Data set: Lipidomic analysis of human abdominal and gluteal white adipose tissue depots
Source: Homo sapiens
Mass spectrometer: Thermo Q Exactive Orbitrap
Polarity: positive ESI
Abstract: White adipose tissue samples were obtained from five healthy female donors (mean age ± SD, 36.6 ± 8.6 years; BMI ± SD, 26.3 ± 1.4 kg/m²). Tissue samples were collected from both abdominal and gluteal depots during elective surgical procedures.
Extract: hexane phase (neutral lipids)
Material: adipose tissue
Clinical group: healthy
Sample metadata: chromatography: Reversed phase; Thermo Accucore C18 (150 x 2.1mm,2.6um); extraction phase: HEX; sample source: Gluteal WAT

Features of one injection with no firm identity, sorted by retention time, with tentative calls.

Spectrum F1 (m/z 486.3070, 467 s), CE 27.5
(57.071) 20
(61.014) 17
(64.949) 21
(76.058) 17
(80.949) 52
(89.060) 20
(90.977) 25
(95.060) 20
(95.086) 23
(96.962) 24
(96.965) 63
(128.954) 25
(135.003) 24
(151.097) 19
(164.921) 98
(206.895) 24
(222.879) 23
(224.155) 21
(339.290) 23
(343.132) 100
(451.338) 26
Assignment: Low-mass fragments fit 95.086 C7H11+, 89.060 C4H9O2+. Often a marker: 89.060 (polyethylene glycol unit); isomers are possible. Formula: undetermined. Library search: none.

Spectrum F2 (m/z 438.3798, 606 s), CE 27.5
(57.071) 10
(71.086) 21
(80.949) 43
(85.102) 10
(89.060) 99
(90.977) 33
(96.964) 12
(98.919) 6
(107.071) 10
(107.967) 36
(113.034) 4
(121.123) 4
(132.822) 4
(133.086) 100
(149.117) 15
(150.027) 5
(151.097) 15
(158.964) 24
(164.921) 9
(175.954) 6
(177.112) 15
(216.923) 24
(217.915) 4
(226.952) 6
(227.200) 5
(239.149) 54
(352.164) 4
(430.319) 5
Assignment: C23H52NO6+; most likely C23H48O6 as [M+NH4]+. No structure assigned. Likely class: Organooxygen compounds. Confidence 0.90.
Annotated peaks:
- 239.149: C10H23O6+
- 151.097: C6H15O4+
- 107.071: C4H11O3+
- 85.102: C6H13+
- 71.086: C5H11+
- 57.071: C4H9+
Chance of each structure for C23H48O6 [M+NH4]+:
- 2-[2-[2-[2-(2-tridecoxyethoxy)ethoxy]ethoxy]ethoxy]ethanol, CCCCCCCCCCCCCOCCOCCOCCOCCOCCO, p=30%
- CCCCCCCCCCCC(C)OCCOCCOCCOCCOCCO (in silico), p=7%
- something else, p=63%

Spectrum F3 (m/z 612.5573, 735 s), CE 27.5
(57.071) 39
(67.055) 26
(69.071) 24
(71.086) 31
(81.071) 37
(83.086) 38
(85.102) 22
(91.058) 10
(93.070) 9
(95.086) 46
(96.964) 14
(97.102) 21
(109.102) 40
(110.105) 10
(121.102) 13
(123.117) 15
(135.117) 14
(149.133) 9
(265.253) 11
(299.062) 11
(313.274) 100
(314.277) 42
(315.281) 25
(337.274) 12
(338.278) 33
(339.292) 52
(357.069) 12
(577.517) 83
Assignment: C37H74NO5+; most likely C37H70O5 as [M+NH4]+. No structure assigned. Likely class: Glycerolipids. Confidence 0.84.
Annotated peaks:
- 339.292: C21H39O3+
- 313.274: C19H37O3+
- 265.253: C18H33O+
- 109.102: C8H13+
- 97.102: C7H13+
- 95.086: C7H11+
- 93.070: C7H9+
- 85.102: C6H13+
- 83.086: C6H11+
- 81.071: C6H9+
- 71.086: C5H11+
- 69.071: C5H9+
- 67.055: C5H7+
- 57.071: C4H9+

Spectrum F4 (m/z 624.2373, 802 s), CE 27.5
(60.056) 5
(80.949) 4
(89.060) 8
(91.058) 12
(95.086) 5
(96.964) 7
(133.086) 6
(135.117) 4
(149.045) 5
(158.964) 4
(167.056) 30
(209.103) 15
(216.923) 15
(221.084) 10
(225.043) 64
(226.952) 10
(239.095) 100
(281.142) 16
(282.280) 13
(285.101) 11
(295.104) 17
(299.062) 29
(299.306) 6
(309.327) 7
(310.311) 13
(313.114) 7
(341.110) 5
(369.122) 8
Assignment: Likely siloxane background ion. Confidence 0.95.

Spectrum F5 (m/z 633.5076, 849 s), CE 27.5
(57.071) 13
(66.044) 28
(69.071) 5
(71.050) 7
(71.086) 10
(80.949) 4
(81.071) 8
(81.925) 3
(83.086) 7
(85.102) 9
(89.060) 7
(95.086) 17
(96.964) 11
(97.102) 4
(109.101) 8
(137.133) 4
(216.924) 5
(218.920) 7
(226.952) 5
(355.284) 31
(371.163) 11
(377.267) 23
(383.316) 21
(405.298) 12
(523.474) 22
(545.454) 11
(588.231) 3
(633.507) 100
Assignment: C37H70NaO6+; most likely C37H70O6 as [M+Na]+. No structure assigned. Likely class: Glycerolipids. Confidence 0.96.
Annotated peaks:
- 633.507: precursor
- 523.474: C33H63O4+
- 405.298: C23H42NaO4+
- 377.267: C21H38NaO4+
- 355.284: C19H40NaO4+
- 137.133: C10H17+
- 109.101: C8H13+
- 97.102: C7H13+
- 95.086: C7H11+
- 85.102: C6H13+
- 83.086: C6H11+
- 81.071: C6H9+
- 71.086: C5H11+
- 71.050: C4H7O+
- 69.071: C5H9+
- 57.071: C4H9+

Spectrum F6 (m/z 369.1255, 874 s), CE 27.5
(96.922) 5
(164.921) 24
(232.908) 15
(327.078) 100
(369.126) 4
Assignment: C21H22O4P+; most likely C21H21O4P as [M+H]+. No structure assigned.

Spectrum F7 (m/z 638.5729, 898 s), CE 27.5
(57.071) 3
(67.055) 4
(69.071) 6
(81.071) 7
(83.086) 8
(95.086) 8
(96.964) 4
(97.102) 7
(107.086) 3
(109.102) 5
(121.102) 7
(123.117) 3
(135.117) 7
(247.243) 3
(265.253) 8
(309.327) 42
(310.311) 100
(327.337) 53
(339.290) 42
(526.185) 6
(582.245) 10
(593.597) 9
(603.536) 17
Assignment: Composition C39H76NO5+; not identified further. The spectrum may be mixed.

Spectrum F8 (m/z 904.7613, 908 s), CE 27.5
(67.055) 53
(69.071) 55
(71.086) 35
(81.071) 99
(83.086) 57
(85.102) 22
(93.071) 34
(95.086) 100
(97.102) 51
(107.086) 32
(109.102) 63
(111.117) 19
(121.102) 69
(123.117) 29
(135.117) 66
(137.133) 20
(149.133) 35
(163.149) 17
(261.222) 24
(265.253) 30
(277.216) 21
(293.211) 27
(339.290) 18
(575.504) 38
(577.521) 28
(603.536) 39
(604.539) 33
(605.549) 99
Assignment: Best ion formula, uncertain: C55H102NO8+. The call may need more than this one scan. Confidence 0.61.
Annotated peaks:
- 603.536: C39H71O4+
- 577.521: C37H69O4+
- 575.504: C37H67O4+
- 339.290: C21H39O3+
- 293.211: C18H29O3+
- 277.216: C18H29O2+
- 265.253: C18H33O+
- 261.222: C18H29O+
- 163.149: C12H19+
- 137.133: C10H17+
- 111.117: C8H15+
- 109.102: C8H13+
- 107.086: C8H11+
- 97.102: C7H13+
- 95.086: C7H11+
- 93.071: C7H9+
- 85.102: C6H13+
- 83.086: C6H11+
- 81.071: C6H9+
- 71.086: C5H11+
- 69.071: C5H9+
- 67.055: C5H7+

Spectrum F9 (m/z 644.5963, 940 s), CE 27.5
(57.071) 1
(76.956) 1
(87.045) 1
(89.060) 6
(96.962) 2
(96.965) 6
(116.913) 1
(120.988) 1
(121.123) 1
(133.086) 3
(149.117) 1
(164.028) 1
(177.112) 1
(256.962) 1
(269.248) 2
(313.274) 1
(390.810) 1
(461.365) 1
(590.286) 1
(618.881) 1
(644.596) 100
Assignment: Composition C40H79NNaO3+; not identified further. Likely class: Sphingolipids. Another ion of the same compound would help confirm this. Confidence 0.98.
Annotated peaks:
- 644.596: precursor
- 313.274: C19H37O3+
- 269.248: C17H33O2+
- 87.045: C4H7O2+
- 57.071: C4H9+

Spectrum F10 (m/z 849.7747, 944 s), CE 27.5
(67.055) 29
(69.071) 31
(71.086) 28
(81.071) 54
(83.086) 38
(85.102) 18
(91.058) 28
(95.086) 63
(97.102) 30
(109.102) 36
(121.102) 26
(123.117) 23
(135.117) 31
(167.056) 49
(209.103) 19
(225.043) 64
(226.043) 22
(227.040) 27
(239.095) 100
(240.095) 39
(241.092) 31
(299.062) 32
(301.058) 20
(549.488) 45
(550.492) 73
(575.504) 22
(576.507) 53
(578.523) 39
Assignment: Composition C53H102NO6+; not identified further. What was isolated is the M+1 isotope of that ion.

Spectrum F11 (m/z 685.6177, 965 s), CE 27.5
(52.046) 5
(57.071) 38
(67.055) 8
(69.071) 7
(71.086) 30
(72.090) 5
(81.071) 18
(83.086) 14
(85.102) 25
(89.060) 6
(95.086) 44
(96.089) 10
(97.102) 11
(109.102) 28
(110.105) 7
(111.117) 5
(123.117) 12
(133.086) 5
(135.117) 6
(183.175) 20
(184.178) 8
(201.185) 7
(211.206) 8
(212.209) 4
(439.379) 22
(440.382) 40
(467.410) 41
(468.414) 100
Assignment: Composition C41H82NO6+; not identified further. Likely class: Glycerolipids. What was isolated is the M+1 isotope of that ion. Confidence 0.98.

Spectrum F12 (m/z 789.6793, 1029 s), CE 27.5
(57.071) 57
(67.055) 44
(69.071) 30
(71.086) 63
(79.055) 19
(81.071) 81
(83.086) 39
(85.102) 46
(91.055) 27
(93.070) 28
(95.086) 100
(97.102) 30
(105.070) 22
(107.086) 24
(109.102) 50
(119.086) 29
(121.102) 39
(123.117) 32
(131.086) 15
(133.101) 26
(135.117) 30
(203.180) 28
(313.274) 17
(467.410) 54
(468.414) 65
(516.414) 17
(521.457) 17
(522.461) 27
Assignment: Best ion formula, uncertain: C49H90NO6+.

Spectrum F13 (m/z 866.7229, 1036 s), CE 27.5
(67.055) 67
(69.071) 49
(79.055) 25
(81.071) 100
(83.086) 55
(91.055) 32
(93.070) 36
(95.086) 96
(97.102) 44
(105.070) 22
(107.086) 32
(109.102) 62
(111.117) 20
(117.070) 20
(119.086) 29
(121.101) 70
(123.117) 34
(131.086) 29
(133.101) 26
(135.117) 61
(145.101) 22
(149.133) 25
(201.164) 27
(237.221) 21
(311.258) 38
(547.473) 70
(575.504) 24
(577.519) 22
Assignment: Best ion formula, uncertain: C53H97NNaO6+. Another ion of the same compound would help confirm this. Confidence 0.85.
Annotated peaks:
- 237.221: C16H29O+
- 201.164: C15H21+
- 145.101: C11H13+
- 133.101: C10H13+
- 131.086: C10H11+
- 119.086: C9H11+
- 117.070: C9H9+
- 111.117: C8H15+
- 109.102: C8H13+
- 107.086: C8H11+
- 105.070: C8H9+
- 97.102: C7H13+
- 95.086: C7H11+
- 93.070: C7H9+
- 91.055: C7H7+
- 83.086: C6H11+
- 81.071: C6H9+
- 79.055: C6H7+
- 69.071: C5H9+
- 67.055: C5H7+

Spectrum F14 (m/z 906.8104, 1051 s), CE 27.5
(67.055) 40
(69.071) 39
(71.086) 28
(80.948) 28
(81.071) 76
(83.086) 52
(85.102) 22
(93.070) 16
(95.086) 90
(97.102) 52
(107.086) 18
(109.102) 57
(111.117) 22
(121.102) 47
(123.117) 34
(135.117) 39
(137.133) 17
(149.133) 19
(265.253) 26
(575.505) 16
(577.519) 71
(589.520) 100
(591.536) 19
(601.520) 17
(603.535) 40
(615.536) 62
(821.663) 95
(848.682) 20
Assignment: Low-mass fragments fit 137.133 C10H17+, 111.117 C8H15+, 109.102 C8H13+, 107.086 C8H11+, 97.102 C7H13+, 95.086 C7H11+, 93.070 C7H9+, 85.102 C6H13+, 83.086 C6H11+, 81.071 C6H9+, 71.086 C5H11+, 69.071 C5H9+, 67.055 C5H7+. Formula: undetermined. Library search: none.

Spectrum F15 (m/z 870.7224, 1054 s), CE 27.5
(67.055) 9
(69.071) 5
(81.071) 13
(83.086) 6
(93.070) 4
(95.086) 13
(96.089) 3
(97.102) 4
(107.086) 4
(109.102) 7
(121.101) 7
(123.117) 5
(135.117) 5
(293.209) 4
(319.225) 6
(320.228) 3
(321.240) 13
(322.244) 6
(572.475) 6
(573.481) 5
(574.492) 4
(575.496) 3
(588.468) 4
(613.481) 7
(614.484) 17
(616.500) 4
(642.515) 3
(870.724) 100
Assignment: Best ion formula, uncertain: C53H98NaO7+. What was isolated is the M+1 isotope of that ion. Confidence 0.78. The spectrum may be mixed.

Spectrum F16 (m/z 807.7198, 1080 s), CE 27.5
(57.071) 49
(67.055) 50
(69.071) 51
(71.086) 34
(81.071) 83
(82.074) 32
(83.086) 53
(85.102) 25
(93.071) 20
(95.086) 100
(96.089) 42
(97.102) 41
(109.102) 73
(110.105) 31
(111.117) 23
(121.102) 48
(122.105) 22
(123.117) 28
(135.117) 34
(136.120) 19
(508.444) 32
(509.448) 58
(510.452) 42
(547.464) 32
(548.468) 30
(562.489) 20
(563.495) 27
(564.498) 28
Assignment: Best ion formula, uncertain: C49H95N2O6+. Another ion of the same compound would help confirm this. Confidence 0.88.
Annotated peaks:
- 563.495: C35H65NO4+•
- 548.468: C34H62NO4+
- 510.452: C31H60NO4+
- 111.117: C8H15+
- 109.102: C8H13+
- 97.102: C7H13+
- 95.086: C7H11+
- 93.071: C7H9+
- 85.102: C6H13+
- 83.086: C6H11+
- 81.071: C6H9+
- 71.086: C5H11+
- 69.071: C5H9+
- 67.055: C5H7+
- 57.071: C4H9+

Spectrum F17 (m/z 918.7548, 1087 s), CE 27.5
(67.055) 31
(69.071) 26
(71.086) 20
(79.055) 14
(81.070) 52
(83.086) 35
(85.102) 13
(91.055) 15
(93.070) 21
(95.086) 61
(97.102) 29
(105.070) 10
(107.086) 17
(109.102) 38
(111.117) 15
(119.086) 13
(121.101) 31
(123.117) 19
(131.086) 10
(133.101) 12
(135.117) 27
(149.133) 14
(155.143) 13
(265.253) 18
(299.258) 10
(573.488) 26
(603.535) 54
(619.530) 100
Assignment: Composition C59H100NO6+; not identified further. Likely class: Glycerolipids. Confidence 0.98. The spectrum may be mixed.
Annotated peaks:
- 155.143: C10H19O+
- 133.101: C10H13+
- 131.086: C10H11+
- 119.086: C9H11+
- 111.117: C8H15+
- 109.102: C8H13+
- 107.086: C8H11+
- 105.070: C8H9+
- 97.102: C7H13+
- 95.086: C7H11+
- 93.070: C7H9+
- 91.055: C7H7+
- 85.102: C6H13+
- 83.086: C6H11+
- 81.070: C6H9+
- 79.055: C6H7+
- 71.086: C5H11+
- 69.071: C5H9+
- 67.055: C5H7+

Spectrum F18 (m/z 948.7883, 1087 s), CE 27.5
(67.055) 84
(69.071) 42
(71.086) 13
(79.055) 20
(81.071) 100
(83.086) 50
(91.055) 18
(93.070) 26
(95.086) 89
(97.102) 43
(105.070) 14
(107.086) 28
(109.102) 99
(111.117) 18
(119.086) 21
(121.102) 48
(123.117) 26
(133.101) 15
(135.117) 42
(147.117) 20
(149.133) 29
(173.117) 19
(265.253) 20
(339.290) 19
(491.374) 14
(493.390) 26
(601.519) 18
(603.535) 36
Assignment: Low-mass fragments fit 147.117 C11H15+, 133.101 C10H13+, 119.086 C9H11+, 111.117 C8H15+, 109.102 C8H13+, 107.086 C8H11+, 105.070 C8H9+, 97.102 C7H13+, 95.086 C7H11+, 93.070 C7H9+, 91.055 C7H7+, 83.086 C6H11+, 81.071 C6H9+, 79.055 C6H7+, 71.086 C5H11+, 69.071 C5H9+, 67.055 C5H7+. Often a marker: 91.055 (benzyl or tropylium); isomers are possible. Formula: undetermined. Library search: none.

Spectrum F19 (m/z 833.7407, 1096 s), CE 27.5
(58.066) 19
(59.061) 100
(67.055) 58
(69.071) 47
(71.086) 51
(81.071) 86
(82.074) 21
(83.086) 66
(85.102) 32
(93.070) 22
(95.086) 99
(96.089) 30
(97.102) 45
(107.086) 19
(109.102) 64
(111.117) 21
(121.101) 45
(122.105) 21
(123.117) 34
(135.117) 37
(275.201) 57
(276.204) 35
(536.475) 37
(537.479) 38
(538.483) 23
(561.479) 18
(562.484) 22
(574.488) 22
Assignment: Low-mass fragments fit 111.117 C8H15+, 109.102 C8H13+, 107.086 C8H11+, 97.102 C7H13+, 95.086 C7H11+, 93.070 C7H9+, 85.102 C6H13+, 83.086 C6H11+, 81.071 C6H9+, 71.086 C5H11+, 69.071 C5H9+, 67.055 C5H7+. Formula: undetermined. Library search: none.
